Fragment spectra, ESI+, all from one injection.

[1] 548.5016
strong (>30%): 107.0489 [C7H7O+] 149.0597 [C9H9O2+]
medium (5-30%): 163.1117 [C11H15O+] 167.0704 [C9H11O3+]
weak (<5%): 219.1741 264.2690 [C18H34N+] 530.5277
Annotation?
[M+NH4]+ of C35H62O3; probably Irganox 1076, CCCCCCCCCCCCCCCCCCOC(=O)CCc1cc(C(C)(C)C)c(O)c(C(C)(C)C)c1 or a near isomer. Class: Fatty Acyls. (p = 0.81). Observed at 1391 s.
Chance of each structure for C35H62O3 [M+NH4]+: 0.81 Irganox 1076, CCCCCCCCCCCCCCCCCCOC(=O)CCc1cc(C(C)(C)C)c(O)c(C(C)(C)C)c1 | 0.19 none of these

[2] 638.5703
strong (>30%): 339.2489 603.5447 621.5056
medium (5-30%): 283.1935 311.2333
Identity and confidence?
Ion formula C39H76NO5+; adduct and structure open. A better scan would help confirm this. Some main peaks are unassigned, so the spectrum may be mixed. Observed at 1388 s.

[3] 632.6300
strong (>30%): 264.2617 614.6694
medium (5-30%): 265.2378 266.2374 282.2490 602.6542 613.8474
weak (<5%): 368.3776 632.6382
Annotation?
Ion formula C42H82NO2+; adduct and structure open. A better scan would help confirm this. Some main peaks are unassigned, so the spectrum may be mixed. Observed at 1456 s.

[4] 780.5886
strong (>30%): 420.3455 [C26H46NO3+]
medium (5-30%): 361.2707 762.6470
What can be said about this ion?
Ion formula probably C45H83NO7P+. A better scan would help confirm this. (p = 0.75). Observed at 1373 s.

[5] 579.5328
strong (>30%): 95.0852 [C7H11+] 109.1011 [C8H13+] 579.5342 [C37H71O4+ (precursor)]
medium (5-30%): 97.1009 [C7H13+] 111.1167 [C8H15+] 123.1168 [C9H15+] 137.1325 [C10H17+] 239.2369 [C16H31O+] 267.2682 [C18H35O+]
weak (<5%): 125.1324 [C9H17+] 151.1481 [C11H19+] 165.1637 [C12H21+] 221.2265 [C16H29+] 249.2578 [C18H33+]
Identity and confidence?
Ion formula probably C37H71O4+. Observed at 1440 s.

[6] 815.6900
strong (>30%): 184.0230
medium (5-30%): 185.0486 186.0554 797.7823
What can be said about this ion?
Ion formula probably C47H94N2O6P+. What was isolated is the M+2 isotope of that ion. Observed at 1385 s.

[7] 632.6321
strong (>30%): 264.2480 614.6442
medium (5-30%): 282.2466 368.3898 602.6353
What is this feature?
Ion formula C42H82NO2+; adduct and structure open. A better scan would help confirm this. Some main peaks are unassigned, so the spectrum may be mixed. Observed at 1517 s.

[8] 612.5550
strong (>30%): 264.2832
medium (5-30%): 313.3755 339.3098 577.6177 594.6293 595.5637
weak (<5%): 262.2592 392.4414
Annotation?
Ion formula probably C37H74NO5+. A better scan would help confirm this. Observed at 1394 s.

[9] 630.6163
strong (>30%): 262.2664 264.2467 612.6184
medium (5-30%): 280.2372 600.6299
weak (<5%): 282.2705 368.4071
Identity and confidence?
Ion formula C42H80NO2+; adduct and structure open. A better scan would help confirm this. Some main peaks are unassigned, so the spectrum may be mixed. Observed at 1462 s.

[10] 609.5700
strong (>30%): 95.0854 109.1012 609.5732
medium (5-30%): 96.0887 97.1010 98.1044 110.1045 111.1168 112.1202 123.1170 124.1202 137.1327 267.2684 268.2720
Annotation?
Ion formula probably C39H75O4+. What was isolated is the M+2 isotope of that ion. (p = 0.73). Observed at 1492 s.

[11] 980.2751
strong (>30%): 280.9761 340.9787 355.0091 429.0366 503.0590
medium (5-30%): 266.9152 298.9415 324.9221 358.9473 414.9968 [C9H12NaO17+] 963.1223
weak (<5%): 221.0091 248.9032 264.9281
Identity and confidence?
Ion formula probably C45H51NNaO22+. A better scan would help confirm this. (p = 0.69). Observed at 1470 s.

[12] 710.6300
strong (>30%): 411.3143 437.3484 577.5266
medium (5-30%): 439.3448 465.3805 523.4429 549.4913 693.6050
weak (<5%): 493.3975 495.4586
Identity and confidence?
Ion formula probably C43H84NO6+. A better scan would help confirm this. Observed at 1514 s.

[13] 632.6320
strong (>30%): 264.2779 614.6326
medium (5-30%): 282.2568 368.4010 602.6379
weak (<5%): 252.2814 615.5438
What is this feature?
Ion formula probably C42H82NO2+. A better scan would help confirm this. Some main peaks are unassigned, so the spectrum may be mixed. Observed at 1505 s.

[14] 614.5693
strong (>30%): 264.2684 [C18H34N+] 392.3885
medium (5-30%): 95.0850 [C7H11+] 97.1013 [C7H13+] 121.1014 [C9H13+] 133.0856 368.3864 596.3929 597.3981
weak (<5%): 227.1999 [C14H27O2+] 265.2666 278.2806 289.8701 326.6988
Annotation?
Ion formula probably C37H76NO5+. A better scan would help confirm this. (p = 0.74). Observed at 1443 s.

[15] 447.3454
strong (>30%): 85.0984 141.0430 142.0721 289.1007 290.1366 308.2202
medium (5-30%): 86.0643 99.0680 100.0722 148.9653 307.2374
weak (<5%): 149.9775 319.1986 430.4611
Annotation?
Ion formula probably C28H47O4+. A better scan would help confirm this. Some main peaks are unassigned, so the spectrum may be mixed. Observed at 1484 s.

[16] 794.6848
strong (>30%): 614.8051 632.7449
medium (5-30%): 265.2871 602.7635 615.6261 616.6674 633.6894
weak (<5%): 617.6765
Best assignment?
Ion formula C48H92NO7+; adduct and structure open. A better scan would help confirm this. Some main peaks are unassigned, so the spectrum may be mixed. Observed at 1452 s.

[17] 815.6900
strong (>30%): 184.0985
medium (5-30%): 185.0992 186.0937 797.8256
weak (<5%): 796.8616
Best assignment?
Tentatively the lipid SM 42:2;O2 (C47H93N2O6P, [M+H]+). What was isolated is the M+2 isotope of that ion. (p = 0.61). Observed at 1376 s.

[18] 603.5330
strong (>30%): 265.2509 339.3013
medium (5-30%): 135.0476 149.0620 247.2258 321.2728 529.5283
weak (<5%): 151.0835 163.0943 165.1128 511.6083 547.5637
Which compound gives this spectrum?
Ion formula probably C39H71O4+. Observed at 1388 s.

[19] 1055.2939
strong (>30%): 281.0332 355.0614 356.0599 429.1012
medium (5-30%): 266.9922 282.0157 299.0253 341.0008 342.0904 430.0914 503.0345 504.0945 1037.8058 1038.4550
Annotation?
Reads as siloxane background ion. A better scan would help confirm this. (p = 0.93). Observed at 1498 s.

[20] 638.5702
strong (>30%): 283.2630 [C18H35O2+] 310.3102 [C20H40NO+] 311.2921 311.3165 339.2893 [C21H39O3+] 371.3628 372.3665 620.6131
medium (5-30%): 95.0850 [C7H11+] 337.2747 [C21H37O3+] 341.3069 [C24H39N+•] 353.3521 354.3602 603.5325 [C39H71O4+]
Annotation?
Ion formula C39H76NO5+; adduct and structure open. Class: Glycerolipids. A better scan would help confirm this. (p = 0.95). Observed at 1396 s.

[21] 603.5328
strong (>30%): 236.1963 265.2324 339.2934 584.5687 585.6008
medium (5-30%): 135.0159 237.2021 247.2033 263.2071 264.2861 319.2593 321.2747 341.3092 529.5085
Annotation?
Ion formula probably C39H71O4+. Some main peaks are unassigned, so the spectrum may be mixed. Observed at 1397 s.

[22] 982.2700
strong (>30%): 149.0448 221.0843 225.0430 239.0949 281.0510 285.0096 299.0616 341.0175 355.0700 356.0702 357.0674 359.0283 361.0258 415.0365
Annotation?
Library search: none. No formula scored well. By mass alone: 149.0448 C5H9O5+. Observed at 1470 s.

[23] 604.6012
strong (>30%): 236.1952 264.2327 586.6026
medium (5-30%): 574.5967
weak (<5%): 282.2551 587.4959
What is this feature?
Ion formula C40H78NO2+; adduct and structure open. A better scan would help confirm this. Some main peaks are unassigned, so the spectrum may be mixed. Observed at 1468 s.

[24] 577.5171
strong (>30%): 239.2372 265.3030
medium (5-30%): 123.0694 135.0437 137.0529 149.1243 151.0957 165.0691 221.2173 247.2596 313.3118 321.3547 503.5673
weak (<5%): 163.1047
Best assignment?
Ion formula probably C37H69O4+. Observed at 1383 s.

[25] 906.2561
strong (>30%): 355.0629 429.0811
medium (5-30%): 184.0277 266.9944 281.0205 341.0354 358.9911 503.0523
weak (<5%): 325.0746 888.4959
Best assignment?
Reads as siloxane background ion. A better scan would help confirm this. (p = 0.93). Observed at 1443 s.

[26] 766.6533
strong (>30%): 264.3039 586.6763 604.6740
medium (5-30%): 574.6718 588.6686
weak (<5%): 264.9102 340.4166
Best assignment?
Ion formula C46H88NO7+; adduct and structure open. A better scan would help confirm this. Some main peaks are unassigned, so the spectrum may be mixed. Observed at 1399 s.

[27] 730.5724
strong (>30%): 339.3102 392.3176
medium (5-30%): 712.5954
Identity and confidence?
Ion formula probably C41H81NO7P+. A better scan would help confirm this. Observed at 1366 s.

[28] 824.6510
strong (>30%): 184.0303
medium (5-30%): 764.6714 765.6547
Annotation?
Ion C48H91NO7P+, likely [M+H]+ of C48H90NO7P; structure open. A better scan would help confirm this. (p = 0.76). Observed at 1372 s.

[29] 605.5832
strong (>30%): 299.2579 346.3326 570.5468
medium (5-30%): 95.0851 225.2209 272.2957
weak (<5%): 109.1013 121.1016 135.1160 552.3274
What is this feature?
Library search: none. No formula scored well. Precursor loses H2O + NH3 to 570.5468. By mass alone: 95.0851 C7H11+. Observed at 1347 s.

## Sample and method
MS platform: LTQ Velos ETD
Run type: pooled QC
Method: LC-MS/MS lipidomics positive mode
Data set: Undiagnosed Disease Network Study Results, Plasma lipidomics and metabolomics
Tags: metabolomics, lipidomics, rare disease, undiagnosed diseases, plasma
